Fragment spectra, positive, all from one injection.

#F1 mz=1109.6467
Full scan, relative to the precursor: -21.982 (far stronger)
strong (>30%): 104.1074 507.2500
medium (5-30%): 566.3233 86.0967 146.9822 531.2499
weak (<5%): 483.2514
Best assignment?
Best ion formula, uncertain: C56H100N2NaO14P2+. Likely class: Glycerophospholipids. Confidence 0.88. RT = 2.6 min Energy setting: 27.5.
Peak formulas, by exact mass: 146.9822 = C2H5NaO4P+ | 104.1074 = C5H14NO+ | 86.0967 = C5H12N+

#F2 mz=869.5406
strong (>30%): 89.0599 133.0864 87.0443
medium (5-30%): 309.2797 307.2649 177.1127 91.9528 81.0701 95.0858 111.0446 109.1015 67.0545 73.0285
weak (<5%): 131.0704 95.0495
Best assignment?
By mass alone: 109.1015 C8H13+, 95.0858 C7H11+, 89.0599 C4H9O2+, 87.0443 C4H7O2+, 81.0701 C6H9+, 73.0285 C3H5O2+, 67.0545 C5H7+. Commonly read as 89.0599 (polyethylene glycol unit), though other structures fit. The spectrum may be mixed. RT = 2.6 min Energy setting: 27.5.

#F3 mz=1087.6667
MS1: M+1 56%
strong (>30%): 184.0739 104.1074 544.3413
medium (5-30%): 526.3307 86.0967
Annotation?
Best ion formula, uncertain: C56H101N2O14P2+. Confidence 0.59. RT = 2.6 min Energy setting: 27.5.
Peak formulas, by exact mass: 184.0739 = C5H15NO4P+ | 104.1074 = C5H14NO+ | 86.0967 = C5H12N+

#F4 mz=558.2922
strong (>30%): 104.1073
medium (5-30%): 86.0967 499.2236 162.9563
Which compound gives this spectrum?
A weak lead: LPC 18:2, C26H50NO7P, [M+K]+. Confidence 0.58. RT = 2.6 min Energy setting: 27.5.
Peak formulas, by exact mass: 499.2236 = C23H41KO7P+ | 162.9563 = C2H5KO4P+ | 104.1073 = C5H14NO+ | 86.0967 = C5H12N+

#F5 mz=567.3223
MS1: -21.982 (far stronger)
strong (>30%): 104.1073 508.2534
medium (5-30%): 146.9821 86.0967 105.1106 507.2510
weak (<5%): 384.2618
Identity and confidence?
Losses from the precursor: C3H9N to 508.2534. By mass alone: 104.1073 C5H14NO+, 86.0967 C5H12N+. Commonly read as 104.1073 (choline), though other structures fit. RT = 2.6 min Energy setting: 27.5.

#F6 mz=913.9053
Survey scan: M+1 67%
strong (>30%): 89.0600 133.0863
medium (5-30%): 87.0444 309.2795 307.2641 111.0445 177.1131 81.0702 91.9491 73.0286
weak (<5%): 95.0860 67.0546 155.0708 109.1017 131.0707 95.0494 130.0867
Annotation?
By mass alone: 89.0600 C4H9O2+, 87.0444 C4H7O2+, 81.0702 C6H9+, 73.0286 C3H5O2+. Commonly read as 89.0600 (polyethylene glycol unit), though other structures fit. RT = 2.6 min Energy setting: 27.5.

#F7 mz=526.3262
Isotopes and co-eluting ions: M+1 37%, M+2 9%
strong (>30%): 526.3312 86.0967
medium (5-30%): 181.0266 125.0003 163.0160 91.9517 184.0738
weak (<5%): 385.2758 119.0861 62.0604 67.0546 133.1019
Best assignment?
A weak lead: LPC 20:4, C28H50NO7P, [M+H-H2O]+. Another ion of the same compound would help confirm this. Confidence 0.53. RT = 2.6 min Energy setting: 27.5.
Peak formulas, by exact mass: 526.3312 = precursor | 184.0738 = C5H15NO4P+ | 181.0266 = C5H10O5P+ | 163.0160 = C5H8O4P+ | 133.1019 = C10H13+ | 125.0003 = C2H6O4P+ | 119.0861 = C9H11+ | 86.0967 = C5H12N+ | 67.0546 = C5H7+ | 62.0604 = C2H8NO+

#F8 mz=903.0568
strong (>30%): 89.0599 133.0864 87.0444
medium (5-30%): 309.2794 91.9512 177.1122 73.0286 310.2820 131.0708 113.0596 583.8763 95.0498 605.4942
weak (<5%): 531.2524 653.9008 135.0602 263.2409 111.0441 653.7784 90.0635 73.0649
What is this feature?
By mass alone: 89.0599 C4H9O2+, 87.0444 C4H7O2+, 73.0286 C3H5O2+. Commonly read as 89.0599 (polyethylene glycol unit), though other structures fit. RT = 2.6 min Energy setting: 27.5.

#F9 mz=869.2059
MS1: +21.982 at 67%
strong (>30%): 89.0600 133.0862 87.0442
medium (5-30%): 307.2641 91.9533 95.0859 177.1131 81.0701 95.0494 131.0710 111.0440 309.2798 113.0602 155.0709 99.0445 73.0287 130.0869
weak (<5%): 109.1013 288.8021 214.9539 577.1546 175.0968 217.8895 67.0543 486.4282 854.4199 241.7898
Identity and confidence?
By mass alone: 95.0859 C7H11+, 89.0600 C4H9O2+, 87.0442 C4H7O2+, 81.0701 C6H9+, 73.0287 C3H5O2+. Commonly read as 89.0600 (polyethylene glycol unit), though other structures fit. RT = 2.6 min Energy setting: 27.5.

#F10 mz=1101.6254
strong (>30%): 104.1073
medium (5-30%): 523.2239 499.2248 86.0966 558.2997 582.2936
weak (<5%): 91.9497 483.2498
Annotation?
By mass alone: 104.1073 C5H14NO+, 86.0966 C5H12N+. Commonly read as 104.1073 (choline), 86.0966 (leucine or isoleucine immonium), though other structures fit. RT = 2.6 min Energy setting: 27.5.

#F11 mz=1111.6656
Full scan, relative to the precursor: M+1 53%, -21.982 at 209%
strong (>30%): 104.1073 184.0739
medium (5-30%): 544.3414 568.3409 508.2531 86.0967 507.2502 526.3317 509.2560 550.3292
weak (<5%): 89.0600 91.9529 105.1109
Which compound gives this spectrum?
Best ion formula, uncertain: C56H100N2NaO14P2+. What was isolated is the M+2 isotope of that ion. Confidence 0.64. RT = 2.6 min Energy setting: 27.5.

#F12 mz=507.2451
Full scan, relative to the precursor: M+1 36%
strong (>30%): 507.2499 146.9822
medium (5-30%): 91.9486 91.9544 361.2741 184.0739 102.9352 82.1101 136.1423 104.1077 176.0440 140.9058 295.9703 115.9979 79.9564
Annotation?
Best ion formula, uncertain: C25H41NaO7P+. Another ion of the same compound would help confirm this. Confidence 0.77. RT = 2.6 min Energy setting: 27.5.
Peak formulas, by exact mass: 507.2499 = precursor | 146.9822 = C2H5NaO4P+

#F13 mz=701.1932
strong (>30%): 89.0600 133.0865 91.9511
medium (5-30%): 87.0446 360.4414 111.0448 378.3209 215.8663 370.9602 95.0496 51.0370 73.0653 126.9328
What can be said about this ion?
By mass alone: 89.0600 C4H9O2+, 87.0446 C4H7O2+. Commonly read as 89.0600 (polyethylene glycol unit), though other structures fit. The spectrum may be mixed. RT = 2.5 min Energy setting: 27.5.

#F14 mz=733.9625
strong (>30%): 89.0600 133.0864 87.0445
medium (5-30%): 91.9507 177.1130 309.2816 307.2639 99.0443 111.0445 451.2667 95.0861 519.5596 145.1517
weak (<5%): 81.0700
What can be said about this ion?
By mass alone: 95.0861 C7H11+, 89.0600 C4H9O2+, 87.0445 C4H7O2+. Commonly read as 89.0600 (polyethylene glycol unit), though other structures fit. The spectrum may be mixed. RT = 2.5 min Energy setting: 27.5.

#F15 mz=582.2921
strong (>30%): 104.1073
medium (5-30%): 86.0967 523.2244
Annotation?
Best ion formula, uncertain: C28H50KNO7P+. A better scan would help confirm this. Confidence 0.71. RT = 2.6 min Energy setting: 27.5.
Peak formulas, by exact mass: 523.2244 = C25H41KO7P+ | 104.1073 = C5H14NO+ | 86.0967 = C5H12N+

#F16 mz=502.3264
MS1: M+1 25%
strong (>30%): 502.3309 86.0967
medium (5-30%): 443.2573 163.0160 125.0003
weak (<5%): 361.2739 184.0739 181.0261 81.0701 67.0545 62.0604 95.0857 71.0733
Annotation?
Likely formula C26H48NO6P ([M+H]+, ion C26H49NO6P+). Confidence 0.71. RT = 2.6 min Energy setting: 27.5.
Peak formulas, by exact mass: 502.3309 = precursor | 443.2573 = C23H40O6P+ | 361.2739 = C23H37O3+ | 184.0739 = C5H15NO4P+ | 181.0261 = C5H10O5P+ | 163.0160 = C5H8O4P+ | 125.0003 = C2H6O4P+ | 95.0857 = C7H11+ | 86.0967 = C5H12N+ | 81.0701 = C6H9+ | 67.0545 = C5H7+ | 62.0604 = C2H8NO+

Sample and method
Source: Mus musculus
Mass spectrometer: Thermo Q Exactive Orbitrap
Medium: linoleic acid-enriched diet
Treatment: dimethyl fumarate
Material: blood plasma
This injection: chromatography: Reversed phase; Thermo Acclaim C30 (150 x 2.1mm,3um); sample source: Plasma; diet: LA
Dataset: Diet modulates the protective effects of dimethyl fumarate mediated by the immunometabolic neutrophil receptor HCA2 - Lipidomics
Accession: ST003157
